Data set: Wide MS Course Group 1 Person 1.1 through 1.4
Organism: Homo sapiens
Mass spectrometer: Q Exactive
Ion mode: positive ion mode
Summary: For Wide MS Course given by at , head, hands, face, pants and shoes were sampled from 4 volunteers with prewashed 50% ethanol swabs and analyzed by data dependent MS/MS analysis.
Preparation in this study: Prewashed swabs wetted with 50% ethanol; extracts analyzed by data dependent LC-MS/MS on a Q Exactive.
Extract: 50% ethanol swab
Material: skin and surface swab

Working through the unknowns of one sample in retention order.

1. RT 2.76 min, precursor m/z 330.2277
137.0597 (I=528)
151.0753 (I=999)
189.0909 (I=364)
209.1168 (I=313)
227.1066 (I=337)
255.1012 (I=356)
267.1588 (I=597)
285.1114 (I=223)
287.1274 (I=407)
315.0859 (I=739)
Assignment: Likely formula C17H28O5 ([M+NH4]+, ion C17H32NO5+). Much of the strong signal is not assigned to this ion.

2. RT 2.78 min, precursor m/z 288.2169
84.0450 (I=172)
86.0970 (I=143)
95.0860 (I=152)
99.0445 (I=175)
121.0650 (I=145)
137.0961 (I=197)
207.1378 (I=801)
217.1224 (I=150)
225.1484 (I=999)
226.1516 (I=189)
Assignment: Likely formula C15H26O4 ([M+NH4]+, ion C15H30NO4+).
Peak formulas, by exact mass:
225.1484 C13H21O3+ (loss of C2H9NO)
207.1378 C13H19O2+ (loss of C2H11NO2)
137.0961 C9H13O+ (loss of C6H17NO3)
121.0650 C8H9O+ (loss of C7H21NO3)
99.0445 C5H7O2+ (loss of C10H23NO2)
95.0860 C7H11+ (loss of C8H19NO4)

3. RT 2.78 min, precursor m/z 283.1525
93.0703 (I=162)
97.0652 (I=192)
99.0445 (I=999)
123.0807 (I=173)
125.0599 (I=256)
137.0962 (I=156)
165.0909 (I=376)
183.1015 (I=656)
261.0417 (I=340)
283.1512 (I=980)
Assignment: Low-mass fragments fit 137.0962 C9H13O+, 125.0599 C7H9O2+, 123.0807 C8H11O+, 99.0445 C5H7O2+, 97.0652 C6H9O+, 93.0703 C7H9+. Tentative formulas, best first: C15H23O5+ (score 0.26, explains 86%). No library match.

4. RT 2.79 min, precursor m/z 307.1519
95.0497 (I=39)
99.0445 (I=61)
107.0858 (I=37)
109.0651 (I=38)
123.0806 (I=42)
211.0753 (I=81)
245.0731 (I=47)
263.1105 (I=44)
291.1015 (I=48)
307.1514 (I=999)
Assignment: Likely formula C15H24O5 ([M+Na]+, ion C15H24NaO5+).
Peak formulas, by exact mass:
307.1514 C15H24NaO5+ (precursor)
123.0806 C8H11O+ (loss of C7H13NaO4)
109.0651 C7H9O+ (loss of C8H15NaO4)
107.0858 C8H11+
99.0445 C5H7O2+
95.0497 C6H7O+

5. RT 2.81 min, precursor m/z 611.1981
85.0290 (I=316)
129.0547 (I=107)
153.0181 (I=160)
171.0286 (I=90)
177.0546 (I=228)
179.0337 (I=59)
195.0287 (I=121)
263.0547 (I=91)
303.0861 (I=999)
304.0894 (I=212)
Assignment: Tentatively Hesperidin, COc1ccc(C2CC(=O)c3c(O)cc(OC4OC(COC5OC(C)C(O)C(O)C5O)C(O)C(O)C4O)cc3O2)cc1O or a related isomer (C28H34O15, [M+H]+). Likely class: Flavonoids.
Chance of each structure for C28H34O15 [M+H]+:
Hesperidin, COc1ccc(C2CC(=O)c3c(O)cc(OC4OC(COC5OC(C)C(O)C(O)C5O)C(O)C(O)C4O)cc3O2)cc1O: 0.52
Neohesperidin, COc1ccc(C2CC(=O)c3c(O)cc(OC4OC(CO)C(O)C(O)C4OC4OC(C)C(O)C(O)C4O)cc3O2)cc1O: 0.15
none of these: 0.33
Peak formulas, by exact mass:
303.0861 C16H15O6+
263.0547 C13H11O6+
195.0287 C9H7O5+
179.0337 C9H7O4+
177.0546 C10H9O3+
171.0286 C7H7O5+
153.0181 C7H5O4+
129.0547 C6H9O3+
85.0290 C4H5O2+

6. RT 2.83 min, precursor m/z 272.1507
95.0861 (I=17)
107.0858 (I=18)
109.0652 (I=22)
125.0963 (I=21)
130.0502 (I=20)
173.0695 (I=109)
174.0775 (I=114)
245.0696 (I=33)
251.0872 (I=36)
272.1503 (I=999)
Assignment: [M+H]+ of C14H17N5O; best candidate, uncertain: 1,N6-4-Oxo-(2E)-nonenal-adenine, CCCCCC(=O)Cc1cnc2c3[nH]cnc3ncn12.
Chance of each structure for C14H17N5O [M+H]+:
1,N6-4-Oxo-(2E)-nonenal-adenine, CCCCCC(=O)Cc1cnc2c3[nH]cnc3ncn12: 0.67
none of these: 0.33
Peak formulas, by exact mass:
272.1503 C14H18N5O+ (precursor)
174.0775 C8H8N5+ (loss of C6H10O)
173.0695 C8H7N5+•
125.0963 C8H13O+ (loss of C6H5N5)
109.0652 C7H9O+ (loss of C7H9N5)
107.0858 C8H11+ (loss of C6H7N5O)
95.0861 C7H11+ (loss of C7H7N5O)

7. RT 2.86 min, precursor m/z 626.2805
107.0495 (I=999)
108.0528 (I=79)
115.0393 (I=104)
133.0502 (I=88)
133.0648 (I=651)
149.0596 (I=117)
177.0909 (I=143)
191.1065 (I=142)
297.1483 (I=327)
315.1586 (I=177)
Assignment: Tentatively O=C(CCc1ccc(O)cc1)CC(CCc1ccc(O)cc1)OC1OCC(O)C(OC2OC(CO)C(O)C(O)C2O)C1O or a related isomer (C30H40O13, [M+NH4]+). Likely class: Diarylheptanoids.
Chance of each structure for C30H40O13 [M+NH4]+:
O=C(CCc1ccc(O)cc1)CC(CCc1ccc(O)cc1)OC1OC(CO)C(O)C(O)C1OC1OCC(O)(CO)C1O: 0.05
O=C(CCc1ccc(O)cc1)CC(CCc1ccc(O)cc1)OC1OC(COC2OC(CO)C(O)C2O)C(O)C(O)C1O: 0.04
O=C(CCc1ccc(O)cc1)CC(CCc1ccc(O)cc1)OC1OC(COC2OCC(O)(CO)C2O)C(O)C(O)C1O: 0.04
O=C(CCc1ccc(O)cc1)CC(CCc1ccc(O)cc1)OC1OCC(O)C(OC2OC(CO)C(O)C(O)C2O)C1O: 0.03
none of these: 0.84
Peak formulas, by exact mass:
315.1586 C19H23O4+
297.1483 C19H21O3+
191.1065 C12H15O2+
177.0909 C11H13O2+
149.0596 C9H9O2+
133.0648 C9H9O+
133.0502 C5H9O4+
115.0393 C5H7O3+
107.0495 C7H7O+

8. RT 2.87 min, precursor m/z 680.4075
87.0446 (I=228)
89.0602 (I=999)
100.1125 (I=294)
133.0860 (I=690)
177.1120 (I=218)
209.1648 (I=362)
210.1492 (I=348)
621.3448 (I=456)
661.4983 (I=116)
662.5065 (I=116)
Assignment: Ion formula probably C29H62NO16+.
Peak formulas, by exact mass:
210.1492 C12H20NO2+
177.1120 C8H17O4+
89.0602 C4H9O2+
87.0446 C4H7O2+

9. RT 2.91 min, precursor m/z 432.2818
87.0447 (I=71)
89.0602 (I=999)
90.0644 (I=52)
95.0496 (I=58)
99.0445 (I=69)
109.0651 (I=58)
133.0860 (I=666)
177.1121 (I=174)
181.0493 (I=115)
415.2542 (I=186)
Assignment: Likely Nonaethylene glycol, OCCOCCOCCOCCOCCOCCOCCOCCOCCO (C18H38O10, [M+NH4]+). Likely class: Organooxygen compounds.
Chance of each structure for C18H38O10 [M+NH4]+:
Nonaethylene glycol, OCCOCCOCCOCCOCCOCCOCCOCCOCCO: 0.82
none of these: 0.18
Peak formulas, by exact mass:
415.2542 C18H39O10+ (loss of NH3)
181.0493 C9H9O4+
177.1121 C8H17O4+ (*CCOCCOCCOCCO)
109.0651 C7H9O+
99.0445 C5H7O2+
95.0496 C6H7O+
89.0602 C4H9O2+ (*CCOCCO)
87.0447 C4H7O2+

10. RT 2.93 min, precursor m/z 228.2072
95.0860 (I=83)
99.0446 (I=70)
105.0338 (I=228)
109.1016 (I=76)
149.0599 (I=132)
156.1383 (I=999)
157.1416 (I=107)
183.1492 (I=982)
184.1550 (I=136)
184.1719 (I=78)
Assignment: Ion formula probably C12H26N3O+. A better scan would help confirm this.
Peak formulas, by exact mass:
183.1492 C10H19N2O+ (loss of C2H7N)
156.1383 C9H18NO+ (loss of C3H8N2)
109.1016 C8H13+ (loss of C4H13N3O)
105.0338 C7H5O+ (loss of C5H21N3)
95.0860 C7H11+ (loss of C5H15N3O)

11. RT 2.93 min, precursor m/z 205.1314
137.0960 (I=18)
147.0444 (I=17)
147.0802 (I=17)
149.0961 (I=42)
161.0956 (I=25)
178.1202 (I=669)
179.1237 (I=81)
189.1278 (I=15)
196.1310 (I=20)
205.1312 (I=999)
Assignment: Ion formula probably C10H18N2NaO+.
Peak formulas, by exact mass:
205.1312 C10H18N2NaO+ (precursor)
178.1202 C9H17NNaO+ (loss of HCN)
149.0961 C10H13O+ (loss of H5N2Na)

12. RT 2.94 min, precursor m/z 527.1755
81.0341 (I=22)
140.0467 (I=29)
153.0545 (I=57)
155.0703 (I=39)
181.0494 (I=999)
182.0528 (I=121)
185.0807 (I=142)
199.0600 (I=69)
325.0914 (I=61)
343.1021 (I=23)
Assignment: Tentatively COc1cc(C(=O)OCC2OC(Oc3cc(OC)c(OC)c(OC)c3)C(O)C(O)C2O)cc(OC)c1O or a related isomer (C24H30O13, [M+H]+). Likely class: Tannins.
Chance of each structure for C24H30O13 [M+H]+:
COc1cc(C(=O)OCC2OC(Oc3cc(OC)c(OC)c(OC)c3)C(O)C(O)C2O)cc(OC)c1O: 0.12
COc1cc(OC)c(OC2OC(COC(=O)c3cc(OC)c(O)c(OC)c3)C(O)C(O)C2O)c(OC)c1 (in silico): 0.04
none of these: 0.84
Peak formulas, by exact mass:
325.0914 C15H17O8+
199.0600 C9H11O5+
185.0807 C9H13O4+
181.0494 C9H9O4+
153.0545 C8H9O3+

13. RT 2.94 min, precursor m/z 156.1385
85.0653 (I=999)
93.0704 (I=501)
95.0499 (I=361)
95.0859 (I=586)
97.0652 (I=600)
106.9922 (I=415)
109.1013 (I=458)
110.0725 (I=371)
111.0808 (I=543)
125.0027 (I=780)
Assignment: Composition C9H18NO+; not identified further.

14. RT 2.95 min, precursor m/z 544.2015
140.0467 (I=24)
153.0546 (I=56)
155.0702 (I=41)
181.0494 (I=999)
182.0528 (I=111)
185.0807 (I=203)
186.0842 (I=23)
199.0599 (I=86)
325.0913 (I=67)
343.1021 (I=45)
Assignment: Tentatively COc1cc(C(=O)OCC2OC(Oc3cc(OC)c(OC)c(OC)c3)C(O)C(O)C2O)cc(OC)c1O or a related isomer (C24H30O13, [M+NH4]+). Likely class: Tannins.
Chance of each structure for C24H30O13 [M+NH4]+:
COc1cc(C(=O)OCC2OC(Oc3cc(OC)c(OC)c(OC)c3)C(O)C(O)C2O)cc(OC)c1O: 0.38
none of these: 0.62
Peak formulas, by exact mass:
343.1021 C15H19O9+
325.0913 C15H17O8+
199.0599 C9H11O5+
185.0807 C9H13O4+
181.0494 C9H9O4+
155.0702 C8H11O3+
153.0546 C8H9O3+

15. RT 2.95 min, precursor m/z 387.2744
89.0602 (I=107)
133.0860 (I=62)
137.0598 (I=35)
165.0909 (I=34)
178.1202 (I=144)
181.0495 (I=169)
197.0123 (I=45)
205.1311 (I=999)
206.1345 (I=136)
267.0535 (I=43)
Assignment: Ion formula probably C20H36N4NaO2+. A better scan would help confirm this.
Peak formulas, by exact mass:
205.1311 C10H18N2NaO+ (loss of C10H18N2O)
178.1202 C9H17NNaO+

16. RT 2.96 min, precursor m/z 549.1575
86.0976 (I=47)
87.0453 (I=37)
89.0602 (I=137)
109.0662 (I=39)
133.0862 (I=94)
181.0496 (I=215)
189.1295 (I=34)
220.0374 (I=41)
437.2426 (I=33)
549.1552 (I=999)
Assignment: Low-mass fragments fit 89.0602 C4H9O2+. Possible markers: 89.0602 (polyethylene glycol unit). No confident formula. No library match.

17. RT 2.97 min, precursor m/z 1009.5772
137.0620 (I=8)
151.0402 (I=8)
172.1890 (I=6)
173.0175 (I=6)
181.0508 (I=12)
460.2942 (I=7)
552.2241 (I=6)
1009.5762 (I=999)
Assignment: Ion formula probably C44H90NaO23+. This ion alone may not settle the call.

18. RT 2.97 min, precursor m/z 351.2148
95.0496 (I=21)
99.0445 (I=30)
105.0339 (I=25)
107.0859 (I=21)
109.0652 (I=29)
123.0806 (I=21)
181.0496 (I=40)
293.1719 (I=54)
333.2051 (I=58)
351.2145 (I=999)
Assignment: Neutral losses: H2O to 333.2051. Low-mass fragments fit 123.0806 C8H11O+, 109.0652 C7H9O+, 107.0859 C8H11+, 99.0445 C5H7O2+, 95.0496 C6H7O+. No confident formula. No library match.

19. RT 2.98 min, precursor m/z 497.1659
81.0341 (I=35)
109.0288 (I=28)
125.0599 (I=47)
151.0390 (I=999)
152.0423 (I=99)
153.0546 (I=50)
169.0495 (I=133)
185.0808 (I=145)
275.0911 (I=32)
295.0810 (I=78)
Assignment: Tentatively COc1cc(C(=O)OCC2OC(Oc3cc(OC)c(OC)c(OC)c3)C(O)C(O)C2O)ccc1O or a related isomer (C23H28O12, [M+H]+). Likely class: Tannins.
Chance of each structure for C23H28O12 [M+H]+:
COc1cc(C(=O)OCC2OC(Oc3cc(OC)c(OC)c(OC)c3)C(O)C(O)C2O)ccc1O: 0.53
none of these: 0.47
Peak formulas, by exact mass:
295.0810 C14H15O7+
185.0808 C9H13O4+
169.0495 C8H9O4+
153.0546 C8H9O3+
151.0390 C8H7O3+
125.0599 C7H9O2+

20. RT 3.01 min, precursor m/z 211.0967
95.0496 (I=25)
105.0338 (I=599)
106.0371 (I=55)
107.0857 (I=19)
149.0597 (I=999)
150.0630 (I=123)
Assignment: Likely 2-(2-Hydroxyethoxy)ethyl benzoate, O=C(OCCOCCO)c1ccccc1 (C11H14O4, [M+H]+). Likely class: Benzene and substituted derivatives.
Chance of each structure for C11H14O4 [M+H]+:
2-(2-Hydroxyethoxy)ethyl benzoate, O=C(OCCOCCO)c1ccccc1: 0.76
none of these: 0.24
Peak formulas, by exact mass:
149.0597 C9H9O2+ (*CCOC(=O)c1ccccc1)
105.0338 C7H5O+ benzoyl

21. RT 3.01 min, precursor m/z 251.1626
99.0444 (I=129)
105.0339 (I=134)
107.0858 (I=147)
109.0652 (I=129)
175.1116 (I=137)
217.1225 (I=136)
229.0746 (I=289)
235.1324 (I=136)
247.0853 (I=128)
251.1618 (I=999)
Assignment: Low-mass fragments fit 109.0652 C7H9O+, 107.0858 C8H11+, 99.0444 C5H7O2+. No confident formula. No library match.

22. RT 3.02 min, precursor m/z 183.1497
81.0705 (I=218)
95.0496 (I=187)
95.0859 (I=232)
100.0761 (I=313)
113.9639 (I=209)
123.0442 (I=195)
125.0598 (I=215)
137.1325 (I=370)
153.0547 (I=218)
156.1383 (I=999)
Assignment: Likely formula C10H18N2O ([M+H]+, ion C10H19N2O+). A better scan would help confirm this.
Peak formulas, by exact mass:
156.1383 C9H18NO+ (loss of HCN)
100.0761 C5H10NO+ (loss of C5H9N)
95.0859 C7H11+ (loss of C3H8N2O)
95.0496 C6H7O+ (loss of C4H12N2)
81.0705 C6H9+ (loss of C4H10N2O)

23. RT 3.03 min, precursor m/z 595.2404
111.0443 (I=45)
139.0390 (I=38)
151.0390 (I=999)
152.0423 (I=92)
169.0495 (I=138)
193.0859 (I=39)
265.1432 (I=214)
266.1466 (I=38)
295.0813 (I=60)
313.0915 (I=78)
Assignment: Ion formula probably C29H39O13+.
Peak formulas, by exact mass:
313.0915 C14H17O8+
295.0813 C14H15O7+
265.1432 C15H21O4+
169.0495 C8H9O4+
151.0390 C8H7O3+
111.0443 C6H7O2+

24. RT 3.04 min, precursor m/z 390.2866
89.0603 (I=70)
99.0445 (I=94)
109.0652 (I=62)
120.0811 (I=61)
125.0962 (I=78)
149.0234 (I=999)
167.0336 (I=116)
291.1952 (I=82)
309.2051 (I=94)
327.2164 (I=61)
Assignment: Low-mass fragments fit 125.0962 C8H13O+, 120.0811 C8H10N+, 109.0652 C7H9O+, 99.0445 C5H7O2+, 89.0603 C4H9O2+. No confident formula. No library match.

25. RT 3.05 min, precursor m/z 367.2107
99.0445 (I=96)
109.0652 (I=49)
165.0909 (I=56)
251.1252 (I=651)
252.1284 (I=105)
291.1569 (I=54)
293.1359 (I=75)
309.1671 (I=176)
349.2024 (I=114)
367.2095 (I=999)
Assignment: Likely magnesium adduct ion: MgC16H36O5Cl+.

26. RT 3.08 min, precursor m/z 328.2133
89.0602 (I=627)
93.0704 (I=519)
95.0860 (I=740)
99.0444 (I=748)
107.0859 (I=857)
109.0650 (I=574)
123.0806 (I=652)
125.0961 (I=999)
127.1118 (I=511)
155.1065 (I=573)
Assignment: Low-mass fragments fit 127.1118 C8H15O+, 125.0961 C8H13O+, 123.0806 C8H11O+, 109.0650 C7H9O+, 107.0859 C8H11+, 99.0444 C5H7O2+, 95.0860 C7H11+, 93.0704 C7H9+, 89.0602 C4H9O2+. Possible markers: 89.0602 (polyethylene glycol unit). Tentative formulas, best first: C17H30NO5+ (score 0.25, explains 87%). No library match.

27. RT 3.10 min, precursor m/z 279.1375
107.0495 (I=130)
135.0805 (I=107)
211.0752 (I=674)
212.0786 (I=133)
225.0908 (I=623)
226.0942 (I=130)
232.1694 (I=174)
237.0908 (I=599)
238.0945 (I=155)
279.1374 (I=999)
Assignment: Tentatively Oc1ccc2cc1Oc1ccc(cc1)CCC=CC=CC2 or a related isomer (C19H18O2, [M+H]+).
Chance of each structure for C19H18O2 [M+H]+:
Oc1ccc2cc1Oc1ccc(cc1)CCC=CC=CC2: 0.41
Oc1ccc2cc1-c1cc(ccc1O)CCC=CC=CC2: 0.03
none of these: 0.56
Peak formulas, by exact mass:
279.1374 C19H19O2+ (precursor)
237.0908 C16H13O2+ (loss of C3H6)
225.0908 C15H13O2+ (loss of C4H6)
211.0752 C14H11O2+ (loss of C5H8)
135.0805 C9H11O+ (loss of C10H8O)
107.0495 C7H7O+ (loss of C12H12O)

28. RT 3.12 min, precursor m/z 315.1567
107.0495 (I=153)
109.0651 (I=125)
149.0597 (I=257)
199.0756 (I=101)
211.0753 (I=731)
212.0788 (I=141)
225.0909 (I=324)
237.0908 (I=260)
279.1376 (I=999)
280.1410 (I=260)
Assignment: Low-mass fragments fit 109.0651 C7H9O+, 107.0495 C7H7O+. No confident formula. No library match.

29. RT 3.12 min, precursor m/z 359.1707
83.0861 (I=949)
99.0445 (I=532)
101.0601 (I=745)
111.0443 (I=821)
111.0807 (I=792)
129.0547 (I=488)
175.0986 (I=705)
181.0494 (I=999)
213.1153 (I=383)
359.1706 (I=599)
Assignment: Low-mass fragments fit 129.0547 C6H9O3+, 111.0807 C7H11O+, 111.0443 C6H7O2+, 101.0601 C5H9O2+, 99.0445 C5H7O2+, 83.0861 C6H11+. Tentative formulas, best first: C18H23N4O4+ (score 0.29, explains 100%). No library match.

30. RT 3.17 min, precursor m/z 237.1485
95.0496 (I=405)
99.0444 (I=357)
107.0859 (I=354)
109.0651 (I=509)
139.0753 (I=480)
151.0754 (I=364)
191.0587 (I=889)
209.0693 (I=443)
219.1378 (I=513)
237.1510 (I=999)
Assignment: Neutral losses: H2O to 219.1378. Low-mass fragments fit 109.0651 C7H9O+, 107.0859 C8H11+, 99.0444 C5H7O2+, 95.0496 C6H7O+. No confident formula. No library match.

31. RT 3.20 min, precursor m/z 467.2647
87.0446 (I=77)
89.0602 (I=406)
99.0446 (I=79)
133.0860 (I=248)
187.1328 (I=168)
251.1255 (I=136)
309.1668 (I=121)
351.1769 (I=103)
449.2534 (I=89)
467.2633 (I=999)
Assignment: Neutral losses: H2O to 449.2534. Low-mass fragments fit 99.0446 C5H7O2+, 89.0602 C4H9O2+, 87.0446 C4H7O2+. Possible markers: 89.0602 (polyethylene glycol unit). No confident formula. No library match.

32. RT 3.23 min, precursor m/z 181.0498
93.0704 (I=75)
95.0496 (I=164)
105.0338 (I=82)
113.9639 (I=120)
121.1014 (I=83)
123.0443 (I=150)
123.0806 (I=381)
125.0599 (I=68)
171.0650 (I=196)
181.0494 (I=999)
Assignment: Composition C9H9O4+; not identified further.

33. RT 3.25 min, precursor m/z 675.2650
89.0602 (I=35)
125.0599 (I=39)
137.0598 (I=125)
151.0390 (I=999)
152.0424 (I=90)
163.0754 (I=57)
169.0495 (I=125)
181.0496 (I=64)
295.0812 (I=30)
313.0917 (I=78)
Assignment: Tentatively COc1cc(CC(CO)C(CO)Cc2ccc(OC3OC(COC(=O)c4ccc(O)c(OC)c4)C(O)C(O)C3O)c(OC)c2)ccc1O or a related isomer (C34H42O14, [M+H]+). Likely class: Lignan glycosides.
Chance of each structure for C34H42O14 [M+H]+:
COc1cc(CC(CO)C(CO)Cc2ccc(OC3OC(COC(=O)c4ccc(O)c(OC)c4)C(O)C(O)C3O)c(OC)c2)ccc1O: 0.41
none of these: 0.59
Peak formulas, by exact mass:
313.0917 C14H17O8+
181.0496 C9H9O4+
169.0495 C8H9O4+
163.0754 C10H11O2+
151.0390 C8H7O3+
137.0598 C8H9O2+

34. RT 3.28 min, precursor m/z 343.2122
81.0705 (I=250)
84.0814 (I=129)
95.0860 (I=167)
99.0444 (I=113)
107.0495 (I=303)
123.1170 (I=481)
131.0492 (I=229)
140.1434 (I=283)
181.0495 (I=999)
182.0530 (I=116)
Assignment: Low-mass fragments fit 140.1434 C9H18N+, 123.1170 C9H15+, 107.0495 C7H7O+, 99.0444 C5H7O2+, 95.0860 C7H11+, 84.0814 C5H10N+, 81.0705 C6H9+. No confident formula. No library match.
